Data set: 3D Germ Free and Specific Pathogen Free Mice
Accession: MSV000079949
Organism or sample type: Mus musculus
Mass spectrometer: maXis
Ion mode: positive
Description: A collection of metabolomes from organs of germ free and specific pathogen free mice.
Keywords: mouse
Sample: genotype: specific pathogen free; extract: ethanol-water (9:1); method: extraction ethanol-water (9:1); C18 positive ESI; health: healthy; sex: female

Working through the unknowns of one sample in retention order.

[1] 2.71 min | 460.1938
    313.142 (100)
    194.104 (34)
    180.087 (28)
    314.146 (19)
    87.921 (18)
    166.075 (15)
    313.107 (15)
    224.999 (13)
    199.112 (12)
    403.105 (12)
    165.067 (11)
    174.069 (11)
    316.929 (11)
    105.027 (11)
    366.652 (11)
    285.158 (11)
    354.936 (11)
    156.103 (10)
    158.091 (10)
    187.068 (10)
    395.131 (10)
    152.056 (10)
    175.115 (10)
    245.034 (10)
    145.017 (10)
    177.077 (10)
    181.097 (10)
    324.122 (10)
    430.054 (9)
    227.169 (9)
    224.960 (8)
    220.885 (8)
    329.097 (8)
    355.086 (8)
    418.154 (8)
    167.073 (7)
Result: [M+H]+ of C20H25N7O6; best candidate, uncertain: 5-methyltetrahydrofolic acid, CN1c2c(nc(N)[nH]c2=O)NCC1CNc1ccc(C(=O)NC(CCC(=O)O)C(=O)O)cc1.
Ranked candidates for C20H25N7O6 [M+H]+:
5-methyltetrahydrofolic acid, CN1c2c(nc(N)[nH]c2=O)NCC1CNc1ccc(C(=O)NC(CCC(=O)O)C(=O)O)cc1 (0.57)
Nc1nc2c(c(=O)[nH]1)NC(CCNc1ccc(C(=O)NC(CCC(=O)O)C(=O)O)cc1)CN2 (0.15)
other (0.28)
Annotated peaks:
156.103: C8H14NO2+
177.077: C8H9N4O+
180.087: C6H14NO5+
181.097: C9H13N2O2+
194.104: C8H12N5O+
199.112: C14H15O+

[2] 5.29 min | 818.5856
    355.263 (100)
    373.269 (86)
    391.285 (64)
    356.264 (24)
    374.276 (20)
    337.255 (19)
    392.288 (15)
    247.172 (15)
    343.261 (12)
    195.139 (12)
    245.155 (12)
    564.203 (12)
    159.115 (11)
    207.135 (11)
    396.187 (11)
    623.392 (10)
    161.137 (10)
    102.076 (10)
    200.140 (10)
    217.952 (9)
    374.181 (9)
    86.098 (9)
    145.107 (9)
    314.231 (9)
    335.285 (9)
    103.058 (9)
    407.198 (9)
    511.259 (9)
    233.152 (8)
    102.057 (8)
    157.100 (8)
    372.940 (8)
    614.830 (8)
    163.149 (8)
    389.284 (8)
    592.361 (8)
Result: Composition C48H81O10+; not identified further. What was isolated is the M+1 isotope of that ion.

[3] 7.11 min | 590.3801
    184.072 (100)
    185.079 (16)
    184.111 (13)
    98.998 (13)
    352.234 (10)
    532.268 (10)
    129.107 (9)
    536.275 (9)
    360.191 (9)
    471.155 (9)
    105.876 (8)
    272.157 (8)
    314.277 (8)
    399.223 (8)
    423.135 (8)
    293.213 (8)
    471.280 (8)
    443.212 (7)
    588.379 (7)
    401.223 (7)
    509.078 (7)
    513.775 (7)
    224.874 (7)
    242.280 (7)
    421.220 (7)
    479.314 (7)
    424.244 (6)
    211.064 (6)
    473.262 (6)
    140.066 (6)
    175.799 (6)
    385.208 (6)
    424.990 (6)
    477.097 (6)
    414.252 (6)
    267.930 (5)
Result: A weak lead: PC 22:2, C30H56NO8P, [M+H]+.
Annotated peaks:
184.072: C9H12O4+•
184.111: C6H19NO3P+
293.213: C18H29O3+
424.244: C19H39NO7P+
479.314: C24H48O7P+

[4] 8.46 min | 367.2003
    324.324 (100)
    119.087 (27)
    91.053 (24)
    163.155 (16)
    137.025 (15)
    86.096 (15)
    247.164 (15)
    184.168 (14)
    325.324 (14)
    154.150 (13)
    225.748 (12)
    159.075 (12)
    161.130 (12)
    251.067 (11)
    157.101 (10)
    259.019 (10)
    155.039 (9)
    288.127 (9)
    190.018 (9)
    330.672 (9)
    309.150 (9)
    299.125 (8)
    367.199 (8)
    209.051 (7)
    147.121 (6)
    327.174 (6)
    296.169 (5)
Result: Small ions: 163.155 C6H19N4O+, 157.101 C12H13+, 91.053 C7H7+, 86.096 C5H12N+.
